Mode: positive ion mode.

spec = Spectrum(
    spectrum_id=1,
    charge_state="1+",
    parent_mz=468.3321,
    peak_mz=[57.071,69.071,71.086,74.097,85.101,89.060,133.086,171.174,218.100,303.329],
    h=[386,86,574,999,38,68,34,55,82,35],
    ann=["C4H9+","C5H9+","C5H11+","C4H12N+","","","","C11H23O+","",""]
)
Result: Best ion formula, uncertain: C26H46NO6+. This ion alone may not settle the call. RT = 10.1 min

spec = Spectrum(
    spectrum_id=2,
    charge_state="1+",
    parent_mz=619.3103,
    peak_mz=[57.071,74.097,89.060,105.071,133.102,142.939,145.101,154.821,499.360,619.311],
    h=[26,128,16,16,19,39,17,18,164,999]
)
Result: By mass alone: 145.101 C11H13+, 133.102 C10H13+, 89.060 C4H9O2+, 74.097 C4H12N+. Formula: undetermined. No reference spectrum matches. RT = 10.0 min

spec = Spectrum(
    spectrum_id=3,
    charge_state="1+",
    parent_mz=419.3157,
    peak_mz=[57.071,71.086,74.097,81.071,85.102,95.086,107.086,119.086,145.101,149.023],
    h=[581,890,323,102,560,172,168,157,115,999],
    ann=["C4H9+","C5H11+","","C6H9+","C6H13+","C7H11+","C8H11+","C9H11+","C11H13+","C8H5O3+"]
)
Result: [M+H]+ of C26H42O4; probably Diisononyl phthalate, CC(C)CCCCCCOC(=O)c1ccccc1C(=O)OCCCCCCC(C)C or a near isomer. Class: Benzene and substituted derivatives. RT = 10.1 min.
Ranked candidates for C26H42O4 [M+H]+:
- Diisononyl phthalate, CC(C)CCCCCCOC(=O)c1ccccc1C(=O)OCCCCCCC(C)C (0.45)
- Bis(3,5,5-trimethylhexyl) phthalate, CC(CCOC(=O)c1ccccc1C(=O)OCCC(C)CC(C)(C)C)CC(C)(C)C (0.07)
- Dinonyl phthalate, CCCCCCCCCOC(=O)c1ccccc1C(=O)OCCCCCCCCC (0.06)
- Maxacalcitol, C=C1C(=CC=C2CCCC3(C)C2CCC3C(C)OCCC(C)(C)O)CC(O)CC1O (0.05)
- bis(2,4-dimethylheptyl) benzene-1,2-dicarboxylate, CCCC(C)CC(C)COC(=O)c1ccccc1C(=O)OCC(C)CC(C)CCC (0.05)
- other (0.32)

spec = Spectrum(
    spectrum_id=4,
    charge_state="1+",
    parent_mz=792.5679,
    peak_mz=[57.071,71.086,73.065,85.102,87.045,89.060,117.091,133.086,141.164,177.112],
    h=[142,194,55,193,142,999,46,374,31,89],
    ann=["C4H9+","C5H11+","C4H9O+","C6H13+","C4H7O2+","C4H9O2+","C6H13O2+","C6H13O3+","","C8H17O4+"]
)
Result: [M+NH4]+ of C38H78O15; probably CCCCCCCCCCOCCOCCOCCOCCOCCOCCOCCOCCOCCOCCOCCOCCOCCOCCO or a near isomer. Class: Organooxygen compounds. RT = 9.8 min.
Ranked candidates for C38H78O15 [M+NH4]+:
- CCCCCCCCCCOCCOCCOCCOCCOCCOCCOCCOCCOCCOCCOCCOCCOCCOCCO (0.71)
- other (0.29)

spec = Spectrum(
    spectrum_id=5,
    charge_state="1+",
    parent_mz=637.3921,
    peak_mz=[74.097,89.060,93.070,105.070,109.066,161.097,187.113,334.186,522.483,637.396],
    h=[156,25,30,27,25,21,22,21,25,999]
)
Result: Best ion formula, uncertain: C30H62KO11+. This ion alone may not settle the call. RT = 9.8 min

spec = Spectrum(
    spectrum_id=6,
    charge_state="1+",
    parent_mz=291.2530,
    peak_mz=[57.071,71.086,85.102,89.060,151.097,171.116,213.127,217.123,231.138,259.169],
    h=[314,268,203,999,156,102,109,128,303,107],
    ann=["C4H9+","C5H11+","C6H13+","","C6H15O4+","","","","",""]
)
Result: C16H35O4+; most likely C16H34O4 as [M+H]+. No structure assigned. Class: Organooxygen compounds. RT = 9.9 min.
Ranked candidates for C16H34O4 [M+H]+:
- 2-[2-(2-decoxyethoxy)ethoxy]ethanol, CCCCCCCCCCOCCOCCOCCO (0.30)
- 2-[2-[2-(3-methylnonoxy)ethoxy]ethoxy]ethanol, CCCCCCC(C)CCOCCOCCOCCO (0.05)
- 2-[2-[2-(7-methylnonoxy)ethoxy]ethoxy]ethanol, CCC(C)CCCCCCOCCOCCOCCO (0.03)
- other (0.62)

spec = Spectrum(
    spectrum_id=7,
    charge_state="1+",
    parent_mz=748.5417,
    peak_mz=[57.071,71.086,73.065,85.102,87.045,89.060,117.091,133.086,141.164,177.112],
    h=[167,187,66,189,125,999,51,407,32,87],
    ann=["C4H9+","C5H11+","C4H9O+","C6H13+","C4H7O2+","C4H9O2+","C6H13O2+","C6H13O3+","","C8H17O4+"]
)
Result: Tentatively CCCCCCCCCCOCCOCCOCCOCCOCCOCCOCCOCCOCCOCCOCCOCCOCCO or a related isomer (C36H74O14, [M+NH4]+). Class: Organooxygen compounds. RT = 9.8 min.
Ranked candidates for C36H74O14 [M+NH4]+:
- CCCCCCCCCCOCCOCCOCCOCCOCCOCCOCCOCCOCCOCCOCCOCCOCCO (0.61)
- other (0.39)

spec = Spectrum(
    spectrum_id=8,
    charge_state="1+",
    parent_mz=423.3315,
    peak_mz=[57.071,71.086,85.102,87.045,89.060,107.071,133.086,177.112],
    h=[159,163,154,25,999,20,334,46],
    ann=["C4H9+","C5H11+","C6H13+","","C4H9O2+","","C6H13O3+","C8H17O4+"]
)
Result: Tentatively CCCCCCCCCCOCCOCCOCCOCCOCCOCCO or a related isomer (C22H46O7, [M+H]+). Class: Organooxygen compounds. RT = 9.9 min.
Ranked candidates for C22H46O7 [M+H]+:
- CCCCCCCCCCOCCOCCOCCOCCOCCOCCO (0.60)
- other (0.40)

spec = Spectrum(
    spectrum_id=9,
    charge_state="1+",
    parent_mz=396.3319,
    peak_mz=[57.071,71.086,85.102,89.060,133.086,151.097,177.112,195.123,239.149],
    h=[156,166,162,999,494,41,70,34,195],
    ann=["C4H9+","C5H11+","C6H13+","C4H9O2+","C6H13O3+","C6H15O4+","C8H17O4+","","C10H23O6+"]
)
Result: Tentatively 2-[2-[2-[2-(2-decoxyethoxy)ethoxy]ethoxy]ethoxy]ethanol, CCCCCCCCCCOCCOCCOCCOCCOCCO or a related isomer (C20H42O6, [M+NH4]+). Class: Organooxygen compounds. RT = 9.9 min.
Ranked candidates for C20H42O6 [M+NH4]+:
- 2-[2-[2-[2-(2-decoxyethoxy)ethoxy]ethoxy]ethoxy]ethanol, CCCCCCCCCCOCCOCCOCCOCCOCCO (0.52)
- CCCCC(C)CCCCOCCOCCOCCOCCOCCO (0.06)
- CCCCCCC(C)CCOCCOCCOCCOCCOCCO (0.05)
- CC(C)CCCCCCCOCCOCCOCCOCCOCCO (0.04)
- CCCCCC(C)CCCOCCOCCOCCOCCOCCO (0.04)
- other (0.29)

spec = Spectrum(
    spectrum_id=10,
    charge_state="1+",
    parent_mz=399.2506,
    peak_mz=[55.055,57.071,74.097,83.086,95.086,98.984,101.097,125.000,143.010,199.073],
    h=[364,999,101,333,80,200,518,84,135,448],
    ann=["C4H7+","C4H9+","","C6H11+","C7H11+","H4O4P+","C6H13O+","C2H6O4P+","C2H8O5P+","C6H16O5P+"]
)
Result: Tentatively Tri(butoxyethyl)phosphate, CCCCOCCOP(=O)(OCCOCCCC)OCCOCCCC (C18H39O7P, [M+H]+). RT = 10.1 min.
Ranked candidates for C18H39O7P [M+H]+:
- Tri(butoxyethyl)phosphate, CCCCOCCOP(=O)(OCCOCCCC)OCCOCCCC (0.65)
- tris[2-(2-methylpropoxy)ethyl] phosphate, CC(C)COCCOP(=O)(OCCOCC(C)C)OCCOCC(C)C (0.03)
- tris(2-butan-2-yloxyethyl) phosphate, CCC(C)OCCOP(=O)(OCCOC(C)CC)OCCOC(C)CC (0.03)
- other (0.29)

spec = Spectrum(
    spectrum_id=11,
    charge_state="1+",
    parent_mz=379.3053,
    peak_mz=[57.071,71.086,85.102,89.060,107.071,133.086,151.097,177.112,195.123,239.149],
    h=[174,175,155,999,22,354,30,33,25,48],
    ann=["C4H9+","C5H11+","C6H13+","C4H9O2+","","C6H13O3+","","","","C10H23O6+"]
)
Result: Tentatively 2-[2-[2-[2-(2-decoxyethoxy)ethoxy]ethoxy]ethoxy]ethanol, CCCCCCCCCCOCCOCCOCCOCCOCCO or a related isomer (C20H42O6, [M+H]+). Class: Organooxygen compounds. RT = 9.9 min.
Ranked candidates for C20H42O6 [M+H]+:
- 2-[2-[2-[2-(2-decoxyethoxy)ethoxy]ethoxy]ethoxy]ethanol, CCCCCCCCCCOCCOCCOCCOCCOCCO (0.63)
- CCCCCCC(C)CCOCCOCCOCCOCCOCCO (0.03)
- other (0.34)

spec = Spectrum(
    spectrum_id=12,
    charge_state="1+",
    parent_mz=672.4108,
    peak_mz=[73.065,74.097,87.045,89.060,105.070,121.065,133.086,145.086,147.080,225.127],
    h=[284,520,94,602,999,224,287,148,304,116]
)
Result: Ranked ion formulas (unconfirmed): C38H58NO9+, score 0.73. Top candidate: [M+H]+ of C38H57NO9. Under C38H58NO9+: peaks explained: 225.127 C16H17O+, 147.080 C10H11O+, 145.086 C7H13O3+, 121.065 C8H9O+, 105.070 C8H9+, 87.045 C4H7O2+, 74.097 C4H12N+, 73.065 C4H9O+. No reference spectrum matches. RT = 10.1 min

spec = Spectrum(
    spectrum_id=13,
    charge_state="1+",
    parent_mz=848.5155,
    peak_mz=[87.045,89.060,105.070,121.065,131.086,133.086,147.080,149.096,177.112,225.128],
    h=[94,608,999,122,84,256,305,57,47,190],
    ann=["C4H7O2+","","C8H9+","C8H9O+","C10H11+","","C10H11O+","C10H13O+","","C16H17O+"]
)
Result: C46H74NO13+; most likely C46H70O13 as [M+NH4]+. No structure assigned. RT = 10.0 min.
Ranked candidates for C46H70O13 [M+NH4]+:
- CC(OCCOCCOCCOCCOCCOCCOCCOCCOCCOCCOCCOCCOc1ccc(C(C)c2ccccc2)cc1)c1ccccc1 (in silico) (0.11)
- other (0.89)

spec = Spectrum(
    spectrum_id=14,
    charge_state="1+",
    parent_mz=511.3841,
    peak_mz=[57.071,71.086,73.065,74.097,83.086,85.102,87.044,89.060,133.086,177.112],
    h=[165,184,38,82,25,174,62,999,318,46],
    ann=["C4H9+","C5H11+","","","","C6H13+","C4H7O2+","C4H9O2+","C6H13O3+","C8H17O4+"]
)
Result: Tentatively CCCCCCCCCCOCCOCCOCCOCCOCCOCCOCCOCCO or a related isomer (C26H54O9, [M+H]+). Class: Organooxygen compounds. RT = 9.9 min.
Ranked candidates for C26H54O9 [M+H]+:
- CCCCCCCCCCOCCOCCOCCOCCOCCOCCOCCOCCO (0.61)
- other (0.39)

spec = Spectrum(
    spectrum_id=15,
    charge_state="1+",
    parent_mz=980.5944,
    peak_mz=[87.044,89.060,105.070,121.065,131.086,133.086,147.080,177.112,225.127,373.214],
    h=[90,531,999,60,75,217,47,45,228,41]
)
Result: By mass alone: 133.086 C6H13O3+, 131.086 C10H11+, 121.065 C8H9O+, 105.070 C8H9+, 89.060 C4H9O2+, 87.044 C4H7O2+. Possible markers: 133.086 (polyethylene glycol unit), 89.060 (polyethylene glycol unit). Formula: undetermined. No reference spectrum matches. RT = 10.0 min

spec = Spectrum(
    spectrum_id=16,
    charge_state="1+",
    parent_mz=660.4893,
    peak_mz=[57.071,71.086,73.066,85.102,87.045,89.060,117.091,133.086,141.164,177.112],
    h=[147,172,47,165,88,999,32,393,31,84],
    ann=["C4H9+","C5H11+","C4H9O+","C6H13+","C4H7O2+","C4H9O2+","","C6H13O3+","","C8H17O4+"]
)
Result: Tentatively CCCCCCCCCCOCCOCCOCCOCCOCCOCCOCCOCCOCCOCCOCCO or a related isomer (C32H66O12, [M+NH4]+). Class: Organooxygen compounds. RT = 9.8 min.
Ranked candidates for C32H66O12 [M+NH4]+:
- CCCCCCCCCCOCCOCCOCCOCCOCCOCCOCCOCCOCCOCCOCCO (0.61)
- other (0.39)

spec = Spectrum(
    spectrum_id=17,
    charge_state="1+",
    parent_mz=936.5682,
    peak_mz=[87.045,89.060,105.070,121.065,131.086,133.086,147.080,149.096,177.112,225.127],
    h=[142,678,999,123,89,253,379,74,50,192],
    ann=["C4H7O2+","C4H9O2+","C8H9+","C8H9O+","C10H11+","C6H13O3+","C10H11O+","C10H13O+","C8H17O4+","C16H17O+"]
)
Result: Best ion formula, uncertain: C50H82NO15+. RT = 10.0 min

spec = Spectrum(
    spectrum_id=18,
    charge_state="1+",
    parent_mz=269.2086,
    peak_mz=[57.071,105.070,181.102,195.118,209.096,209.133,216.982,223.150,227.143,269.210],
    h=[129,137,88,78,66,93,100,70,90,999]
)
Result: Best ion formula, uncertain: C14H30NaO3+. This ion alone may not settle the call. RT = 9.9 min

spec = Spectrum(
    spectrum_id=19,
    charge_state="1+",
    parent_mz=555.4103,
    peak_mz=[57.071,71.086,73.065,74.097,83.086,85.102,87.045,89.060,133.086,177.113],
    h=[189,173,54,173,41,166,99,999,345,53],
    ann=["C4H9+","C5H11+","C4H9O+","","C6H11+","C6H13+","C4H7O2+","C4H9O2+","C6H13O3+","C8H17O4+"]
)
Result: Tentatively CCCCCCCCCCOCCOCCOCCOCCOCCOCCOCCOCCOCCO or a related isomer (C28H58O10, [M+H]+). Class: Organooxygen compounds. RT = 9.9 min.
Ranked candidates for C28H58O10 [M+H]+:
- CCCCCCCCCCOCCOCCOCCOCCOCCOCCOCCOCCOCCO (0.51)
- CC(C)CCCCCCCOCCOCCOCCOCCOCCOCCOCCOCCOCCO (0.06)
- other (0.43)

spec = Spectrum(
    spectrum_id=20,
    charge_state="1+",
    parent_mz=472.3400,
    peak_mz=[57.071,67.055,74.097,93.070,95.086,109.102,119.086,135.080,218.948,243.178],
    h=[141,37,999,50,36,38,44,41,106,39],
    ann=["C4H9+","","C4H12N+","C7H9+","","","C9H11+","C9H11O+","",""]
)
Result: Best ion formula, uncertain: C27H47NNaO4+. This ion alone may not settle the call. RT = 10.1 min

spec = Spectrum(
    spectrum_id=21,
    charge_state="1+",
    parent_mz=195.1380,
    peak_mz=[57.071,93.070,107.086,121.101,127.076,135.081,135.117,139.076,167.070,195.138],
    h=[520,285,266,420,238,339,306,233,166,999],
    ann=["C4H9+","C7H9+","C8H11+ (loss of C4H8O2)","C9H13+ (loss of C3H6O2)","C7H11O2+ (loss of C5H8)","C9H11O+ (loss of C3H8O)","C10H15+ (loss of C2H4O2)","C8H11O2+ (loss of C4H8)","","C12H19O2+ precursor"]
)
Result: C12H19O2+; most likely C12H18O2 as [M+H]+. No structure assigned. This scan alone may not settle the call. RT = 9.8 min.
Ranked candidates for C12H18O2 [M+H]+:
- CC(C)CC1OC(=O)C2=CCCCC21 (0.18)
- C=C(C)C1CC=C(C)C(OC(C)=O)C1 (0.04)
- other (0.78)

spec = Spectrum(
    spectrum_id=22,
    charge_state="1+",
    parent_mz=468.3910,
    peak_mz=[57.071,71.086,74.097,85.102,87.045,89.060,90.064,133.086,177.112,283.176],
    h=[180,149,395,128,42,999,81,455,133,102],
    ann=["C4H9+","C5H11+","","C6H13+","C4H7O2+","","","","","C12H27O7+"]
)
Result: Best ion formula, uncertain: C24H54NO7+. Class: Organooxygen compounds. RT = 9.9 min

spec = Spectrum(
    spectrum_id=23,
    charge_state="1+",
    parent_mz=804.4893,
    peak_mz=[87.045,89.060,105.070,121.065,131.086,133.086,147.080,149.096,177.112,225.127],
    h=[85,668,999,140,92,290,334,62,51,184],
    ann=["C4H7O2+","","C8H9+","C8H9O+","C10H11+","","C10H11O+","C10H13O+","","C16H17O+"]
)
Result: C44H70NO12+; most likely C44H66O12 as [M+NH4]+. No structure assigned. RT = 10.0 min

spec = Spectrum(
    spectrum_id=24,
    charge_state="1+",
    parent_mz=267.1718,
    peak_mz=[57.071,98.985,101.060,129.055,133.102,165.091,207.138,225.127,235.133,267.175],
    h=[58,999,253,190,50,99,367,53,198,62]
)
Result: C12H28O4P+; most likely C12H27O4P as [M+H]+. No structure assigned. RT = 9.8 min

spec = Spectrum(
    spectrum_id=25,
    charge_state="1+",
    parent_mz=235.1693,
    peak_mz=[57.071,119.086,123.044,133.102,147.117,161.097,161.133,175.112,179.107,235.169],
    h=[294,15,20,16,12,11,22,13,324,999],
    ann=["C4H9+","C9H11+","C7H7O2+","C10H13+","","","C12H17+ (loss of C3H6O2)","","C11H15O2+ (loss of C4H8)","C15H23O2+ precursor"]
)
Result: [M+H]+ of C15H22O2, probably 3,5-Ditert-butyl-4-hydroxybenzaldehyde, CC(C)(C)c1cc(C=O)cc(C(C)(C)C)c1O. RT = 10.0 min.
Ranked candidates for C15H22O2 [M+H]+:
- 3,5-Ditert-butyl-4-hydroxybenzaldehyde, CC(C)(C)c1cc(C=O)cc(C(C)(C)C)c1O (0.87)
- 3,5-Di-tert-butylsalicylaldehyde, CC(C)(C)c1cc(C=O)c(O)c(C(C)(C)C)c1 (0.06)
- other (0.07)

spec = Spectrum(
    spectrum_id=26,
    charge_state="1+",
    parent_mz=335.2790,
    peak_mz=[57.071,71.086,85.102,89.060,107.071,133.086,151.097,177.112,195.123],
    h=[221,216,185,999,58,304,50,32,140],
    ann=["C4H9+","C5H11+","C6H13+","","C4H11O3+","","C6H15O4+","","C8H19O5+"]
)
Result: Tentatively 2-[2-[2-(2-decoxyethoxy)ethoxy]ethoxy]ethanol, CCCCCCCCCCOCCOCCOCCOCCO or a related isomer (C18H38O5, [M+H]+). Class: Organooxygen compounds. RT = 9.9 min.
Ranked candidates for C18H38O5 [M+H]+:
- 2-[2-[2-(2-decoxyethoxy)ethoxy]ethoxy]ethanol, CCCCCCCCCCOCCOCCOCCOCCO (0.70)
- other (0.30)

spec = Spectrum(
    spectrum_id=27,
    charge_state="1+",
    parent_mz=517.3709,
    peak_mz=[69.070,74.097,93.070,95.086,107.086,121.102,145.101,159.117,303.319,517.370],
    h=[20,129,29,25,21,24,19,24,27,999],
    ann=["C5H9+","","C7H9+","C7H11+","C8H11+","C9H13+","C11H13+","C12H15+","","C26H54NaO8+ precursor"]
)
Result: C26H54NaO8+; most likely C26H54O8 as [M+Na]+. No structure assigned. Class: Organooxygen compounds. This ion alone may not settle the call. RT = 10.0 min

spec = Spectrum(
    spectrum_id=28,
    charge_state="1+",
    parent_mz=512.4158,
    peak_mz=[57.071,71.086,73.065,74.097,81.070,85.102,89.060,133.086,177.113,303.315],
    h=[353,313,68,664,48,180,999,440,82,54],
    ann=["C4H9+","C5H11+","C4H9O+","","C6H9+","C6H13+","C4H9O2+","C6H13O3+","C8H17O4+",""]
)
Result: Best ion formula, uncertain: C26H58NO8+. Class: Organooxygen compounds. RT = 9.9 min

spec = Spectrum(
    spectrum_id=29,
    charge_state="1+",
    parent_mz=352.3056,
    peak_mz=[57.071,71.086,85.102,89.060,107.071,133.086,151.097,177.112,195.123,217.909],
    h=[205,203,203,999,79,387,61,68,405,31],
    ann=["C4H9+","C5H11+","C6H13+","","C4H11O3+","","C6H15O4+","","C8H19O5+",""]
)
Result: Tentatively 2-[2-[2-(2-decoxyethoxy)ethoxy]ethoxy]ethanol, CCCCCCCCCCOCCOCCOCCOCCO or a related isomer (C18H38O5, [M+NH4]+). Class: Organooxygen compounds. RT = 9.9 min.
Ranked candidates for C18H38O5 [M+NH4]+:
- 2-[2-[2-(2-decoxyethoxy)ethoxy]ethoxy]ethanol, CCCCCCCCCCOCCOCCOCCOCCO (0.58)
- 2-[2-[2-[2-(8-methylnonoxy)ethoxy]ethoxy]ethoxy]ethanol, CC(C)CCCCCCCOCCOCCOCCOCCO (0.08)
- other (0.34)

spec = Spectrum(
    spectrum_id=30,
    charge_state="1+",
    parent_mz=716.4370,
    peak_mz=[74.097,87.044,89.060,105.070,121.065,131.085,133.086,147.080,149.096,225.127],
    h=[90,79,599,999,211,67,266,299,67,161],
    ann=["","C4H7O2+","","C8H9+","C8H9O+","C10H11+","","C10H11O+","C10H13O+","C16H17O+"]
)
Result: Best ion formula, uncertain: C40H62NO10+. RT = 10.1 min

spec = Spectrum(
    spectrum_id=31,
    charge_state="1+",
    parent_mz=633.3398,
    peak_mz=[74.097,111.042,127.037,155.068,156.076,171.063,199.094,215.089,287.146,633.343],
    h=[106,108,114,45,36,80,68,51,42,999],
    ann=["","C4H8NaO2+","C4H8NaO3+","C6H12NaO3+","","C6H12NaO4+","C8H16NaO4+","C8H16NaO5+","C12H24NaO6+","C36H50NaO8+ precursor"]
)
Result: Best ion formula, uncertain: C36H50NaO8+. This ion alone may not settle the call. RT = 10.1 min

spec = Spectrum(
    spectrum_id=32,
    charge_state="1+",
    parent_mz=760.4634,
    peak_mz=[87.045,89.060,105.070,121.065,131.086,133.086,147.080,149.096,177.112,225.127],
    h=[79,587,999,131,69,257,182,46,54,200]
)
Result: By mass alone: 147.080 C10H11O+, 133.086 C6H13O3+, 131.086 C10H11+, 121.065 C8H9O+, 105.070 C8H9+, 89.060 C4H9O2+, 87.045 C4H7O2+. Possible markers: 133.086 (polyethylene glycol unit), 89.060 (polyethylene glycol unit). Formula: undetermined. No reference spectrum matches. RT = 10.1 min

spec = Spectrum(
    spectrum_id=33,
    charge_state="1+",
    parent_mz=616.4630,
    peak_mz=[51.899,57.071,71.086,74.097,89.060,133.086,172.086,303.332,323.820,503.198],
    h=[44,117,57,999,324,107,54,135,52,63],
    ann=["","C4H9+","C5H11+","","C4H9O2+","C6H13O3+","","","",""]
)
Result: Best ion formula, uncertain: C30H66NO11+. Class: Organooxygen compounds. RT = 9.8 min

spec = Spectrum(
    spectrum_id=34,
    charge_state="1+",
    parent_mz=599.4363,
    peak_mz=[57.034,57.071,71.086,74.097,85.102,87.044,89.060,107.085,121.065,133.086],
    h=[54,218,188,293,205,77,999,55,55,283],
    ann=["C3H5O+","C4H9+","C5H11+","","C6H13+","C4H7O2+","C4H9O2+","C8H11+","C8H9O+","C6H13O3+"]
)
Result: C30H63O11+; most likely C30H62O11 as [M+H]+. No structure assigned. RT = 9.9 min.
Ranked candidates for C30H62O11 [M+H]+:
- CCCCCCCCCCOCCOCCOCCOCCOCCOCCOCCOCCOCCOCCO (0.30)
- other (0.70)

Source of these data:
Source given for the study: environmental samples
Mass spectrometer: Q Exactive HF
Preparation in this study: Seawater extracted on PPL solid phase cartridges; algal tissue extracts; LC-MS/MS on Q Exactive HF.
Sample: setting: kelp forest site 1; water position: Benthos; material: seawater dissolved organic matter; extract: PPL solid phase extraction
Title: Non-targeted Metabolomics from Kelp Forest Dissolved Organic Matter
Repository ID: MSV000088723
